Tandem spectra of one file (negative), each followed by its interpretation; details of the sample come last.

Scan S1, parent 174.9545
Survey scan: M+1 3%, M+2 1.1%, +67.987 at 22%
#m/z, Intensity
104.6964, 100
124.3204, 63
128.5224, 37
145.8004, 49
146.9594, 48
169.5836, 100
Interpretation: Likely inorganic or metal-containing ion. This scan alone may not settle the call. (p = 0.78). RT 0.1 min. CE 15.

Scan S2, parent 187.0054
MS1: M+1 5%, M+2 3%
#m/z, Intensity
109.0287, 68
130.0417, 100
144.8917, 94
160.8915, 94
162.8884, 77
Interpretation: Tentative composition C7H7O4S-. This scan alone may not settle the call. Some main peaks are unassigned, so the spectrum may be mixed. RT 0.2 min. CE 15.

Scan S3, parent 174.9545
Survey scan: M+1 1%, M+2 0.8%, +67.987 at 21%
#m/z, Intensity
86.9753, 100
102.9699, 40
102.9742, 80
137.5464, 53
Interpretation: Likely inorganic or metal-containing ion. This scan alone may not settle the call. (p = 0.76). RT 0.2 min. CE 15.

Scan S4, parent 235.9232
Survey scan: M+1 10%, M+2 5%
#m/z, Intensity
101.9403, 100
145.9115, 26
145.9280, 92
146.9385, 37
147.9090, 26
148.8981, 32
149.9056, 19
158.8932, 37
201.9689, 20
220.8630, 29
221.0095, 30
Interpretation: Likely inorganic or metal-containing ion. This scan alone may not settle the call. (p = 0.78). RT 0.3 min. CE 15.

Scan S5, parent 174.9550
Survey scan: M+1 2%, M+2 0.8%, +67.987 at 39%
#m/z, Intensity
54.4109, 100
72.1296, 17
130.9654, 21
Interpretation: Likely inorganic or metal-containing ion. This scan alone may not settle the call. (p = 0.78). RT 0.3 min. CE 15.

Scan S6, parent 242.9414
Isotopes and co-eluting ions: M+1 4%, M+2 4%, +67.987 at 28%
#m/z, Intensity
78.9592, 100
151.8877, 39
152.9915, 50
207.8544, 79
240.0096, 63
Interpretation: Likely inorganic or metal-containing ion. This scan alone may not settle the call. (p = 0.78). RT 0.4 min. CE 15.

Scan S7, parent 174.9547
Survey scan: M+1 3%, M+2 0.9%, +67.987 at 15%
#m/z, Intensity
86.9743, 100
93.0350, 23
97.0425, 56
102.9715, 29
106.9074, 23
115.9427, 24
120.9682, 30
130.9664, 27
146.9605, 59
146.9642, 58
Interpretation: Likely inorganic or metal-containing ion. This scan alone may not settle the call. (p = 0.78). RT 0.6 min. CE 15.

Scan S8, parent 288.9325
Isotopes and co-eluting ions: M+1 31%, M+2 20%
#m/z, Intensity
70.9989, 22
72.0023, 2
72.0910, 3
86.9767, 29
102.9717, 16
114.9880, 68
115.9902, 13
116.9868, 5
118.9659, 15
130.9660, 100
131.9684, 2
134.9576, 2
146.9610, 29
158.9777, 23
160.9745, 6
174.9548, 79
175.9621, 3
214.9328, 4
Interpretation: Likely inorganic or metal-containing ion. (p = 0.80). RT 0.6 min. CE 15.

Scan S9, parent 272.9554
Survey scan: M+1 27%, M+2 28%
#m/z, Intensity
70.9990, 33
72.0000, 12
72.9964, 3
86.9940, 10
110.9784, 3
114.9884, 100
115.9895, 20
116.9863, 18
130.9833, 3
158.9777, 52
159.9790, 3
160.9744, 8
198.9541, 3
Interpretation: Likely inorganic or metal-containing ion. This scan alone may not settle the call. (p = 0.78). RT 0.6 min. CE 15.

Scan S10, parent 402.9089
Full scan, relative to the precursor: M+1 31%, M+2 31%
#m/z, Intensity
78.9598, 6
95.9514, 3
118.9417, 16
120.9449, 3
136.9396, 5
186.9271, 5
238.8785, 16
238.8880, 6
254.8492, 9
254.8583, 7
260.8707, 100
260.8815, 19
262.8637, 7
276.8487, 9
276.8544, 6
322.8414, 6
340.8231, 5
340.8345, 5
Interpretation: Likely inorganic or metal-containing ion. (p = 0.80). RT 0.7 min. CE 15.

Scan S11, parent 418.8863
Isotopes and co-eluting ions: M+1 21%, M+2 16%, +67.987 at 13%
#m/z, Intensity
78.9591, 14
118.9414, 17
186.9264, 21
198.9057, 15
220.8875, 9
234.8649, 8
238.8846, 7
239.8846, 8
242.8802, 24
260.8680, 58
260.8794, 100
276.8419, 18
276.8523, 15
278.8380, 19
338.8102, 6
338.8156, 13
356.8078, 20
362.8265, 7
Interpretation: Likely inorganic or metal-containing ion. This scan alone may not settle the call. (p = 0.78). RT 0.7 min. CE 15.

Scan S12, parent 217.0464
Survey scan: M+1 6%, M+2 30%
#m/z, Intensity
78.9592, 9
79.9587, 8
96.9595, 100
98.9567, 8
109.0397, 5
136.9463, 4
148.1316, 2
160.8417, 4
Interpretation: Likely inorganic or metal-containing ion. (p = 0.80). RT 0.7 min. CE 15.

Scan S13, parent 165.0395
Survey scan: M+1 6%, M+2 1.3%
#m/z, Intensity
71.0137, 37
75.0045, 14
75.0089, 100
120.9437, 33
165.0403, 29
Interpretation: Assigned ions: 75.0089 C2H3O3-, 71.0137 C3H3O2-. Tentative composition C5H9O6-. (p = 0.54). RT 0.7 min. CE 15.
Chance of each structure for C5H10O6 [M-H]-: 0.37 Xylonic acid, O=C(O)C(O)C(O)C(O)CO; 0.63 other

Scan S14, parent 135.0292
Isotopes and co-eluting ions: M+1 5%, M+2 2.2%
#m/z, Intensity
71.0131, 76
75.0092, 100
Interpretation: Losses from the precursor: C2H4O2 to 75.0092, CH2O2 + H2O to 71.0131. The ion is C4H7O5-. This scan alone may not settle the call. (p = 0.90). RT 0.8 min. CE 15.

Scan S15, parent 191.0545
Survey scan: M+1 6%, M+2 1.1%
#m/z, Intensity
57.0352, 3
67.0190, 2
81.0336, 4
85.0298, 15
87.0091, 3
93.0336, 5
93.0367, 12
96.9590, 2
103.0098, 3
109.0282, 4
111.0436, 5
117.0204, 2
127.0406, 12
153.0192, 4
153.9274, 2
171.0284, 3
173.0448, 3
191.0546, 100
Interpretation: Losses from the precursor: H2O to 173.0448. Tentative composition C7H11O6-. (p = 0.86). RT 0.8 min. CE 15.

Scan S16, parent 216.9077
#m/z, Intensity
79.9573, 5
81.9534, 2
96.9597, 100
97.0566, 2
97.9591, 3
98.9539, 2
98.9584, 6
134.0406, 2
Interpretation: Likely inorganic or metal-containing ion. (p = 0.80). RT 0.8 min. CE 15.

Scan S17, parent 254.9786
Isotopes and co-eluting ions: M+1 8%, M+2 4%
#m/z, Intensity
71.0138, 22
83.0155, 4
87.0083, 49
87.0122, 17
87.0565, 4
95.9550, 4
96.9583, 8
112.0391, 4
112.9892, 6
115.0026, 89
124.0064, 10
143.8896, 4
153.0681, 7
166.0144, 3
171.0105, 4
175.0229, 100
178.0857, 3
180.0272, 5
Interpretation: Losses from the precursor: SO3 to 175.0229. Candidate ion formulas, none certain: C10H7O4S2-, score 0.31. RT 0.8 min. CE 15.

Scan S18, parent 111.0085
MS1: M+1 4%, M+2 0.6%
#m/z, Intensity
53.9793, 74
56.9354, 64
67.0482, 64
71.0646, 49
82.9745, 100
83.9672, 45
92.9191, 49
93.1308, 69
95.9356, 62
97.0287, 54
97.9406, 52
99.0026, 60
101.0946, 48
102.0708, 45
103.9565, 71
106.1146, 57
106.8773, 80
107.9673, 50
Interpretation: Tentative composition C5H3O3-. Some main peaks are unassigned, so the spectrum may be mixed. RT 0.9 min. CE 15.

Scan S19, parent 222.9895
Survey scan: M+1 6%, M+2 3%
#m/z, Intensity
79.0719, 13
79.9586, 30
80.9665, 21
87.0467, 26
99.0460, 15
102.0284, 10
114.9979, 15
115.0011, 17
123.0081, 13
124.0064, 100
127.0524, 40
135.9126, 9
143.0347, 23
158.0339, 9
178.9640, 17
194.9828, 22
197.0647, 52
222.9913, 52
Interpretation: The ion is C6H7O7S-. This scan alone may not settle the call. Some main peaks are unassigned, so the spectrum may be mixed. RT 0.9 min. CE 15.

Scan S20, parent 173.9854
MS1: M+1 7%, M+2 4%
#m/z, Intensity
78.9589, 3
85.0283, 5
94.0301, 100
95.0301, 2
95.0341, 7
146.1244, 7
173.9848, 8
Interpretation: C5H4NO4S-; most likely C5H5NO4S as [M-H]-. No structure assigned. This scan alone may not settle the call. (p = 0.83). RT 0.9 min. CE 15.

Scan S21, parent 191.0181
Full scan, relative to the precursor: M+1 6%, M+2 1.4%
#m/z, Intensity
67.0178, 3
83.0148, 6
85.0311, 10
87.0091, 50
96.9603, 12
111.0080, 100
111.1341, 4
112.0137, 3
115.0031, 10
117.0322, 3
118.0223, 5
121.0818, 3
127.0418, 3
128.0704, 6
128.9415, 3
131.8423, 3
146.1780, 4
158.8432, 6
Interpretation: Peaks explained: 115.0031 C4H3O4-, 111.0080 C5H3O3-, 87.0091 C3H3O3-, 83.0148 C4H3O2-. Tentatively Citric acid, O=C(O)CC(O)(CC(=O)O)C(=O)O (C6H8O7, [M-H]-). (p = 0.58). RT 0.9 min. CE 15.
Chance of each structure for C6H8O7 [M-H]-: 0.58 Citric acid, O=C(O)CC(O)(CC(=O)O)C(=O)O; 0.42 other

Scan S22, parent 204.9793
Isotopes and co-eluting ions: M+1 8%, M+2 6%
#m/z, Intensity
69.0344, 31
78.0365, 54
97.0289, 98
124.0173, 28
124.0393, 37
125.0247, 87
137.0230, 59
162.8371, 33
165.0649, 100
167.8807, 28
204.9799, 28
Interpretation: Tentative composition C6H5O6S-. This scan alone may not settle the call. Some main peaks are unassigned, so the spectrum may be mixed. RT 0.9 min. CE 15.

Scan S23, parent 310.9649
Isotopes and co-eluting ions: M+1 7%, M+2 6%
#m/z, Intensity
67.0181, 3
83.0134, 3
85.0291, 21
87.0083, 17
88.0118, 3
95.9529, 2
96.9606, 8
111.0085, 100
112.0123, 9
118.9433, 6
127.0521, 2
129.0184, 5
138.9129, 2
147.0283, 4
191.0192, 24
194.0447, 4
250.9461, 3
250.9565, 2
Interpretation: Candidate ion formulas, none certain: C7H7N2O8S2-, score 0.46. RT 1.0 min. CE 15.

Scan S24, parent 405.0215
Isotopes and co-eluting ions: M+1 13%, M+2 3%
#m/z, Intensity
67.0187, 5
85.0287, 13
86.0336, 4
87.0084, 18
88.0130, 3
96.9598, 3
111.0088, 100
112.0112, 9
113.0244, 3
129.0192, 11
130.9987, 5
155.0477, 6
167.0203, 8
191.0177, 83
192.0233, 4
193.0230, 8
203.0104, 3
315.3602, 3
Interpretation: Candidate ion formulas, none certain: C17H13N2O6S2-, score 0.18. RT 1.0 min. CE 15.

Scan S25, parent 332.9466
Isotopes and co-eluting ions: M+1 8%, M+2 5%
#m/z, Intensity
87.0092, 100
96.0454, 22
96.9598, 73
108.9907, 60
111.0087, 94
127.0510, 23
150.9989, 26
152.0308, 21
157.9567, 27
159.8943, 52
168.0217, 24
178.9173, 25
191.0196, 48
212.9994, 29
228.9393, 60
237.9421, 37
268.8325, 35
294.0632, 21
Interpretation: Unknown. RT 1.1 min. CE 15.

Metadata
Acquired on: Waters SYNAPT G2-S
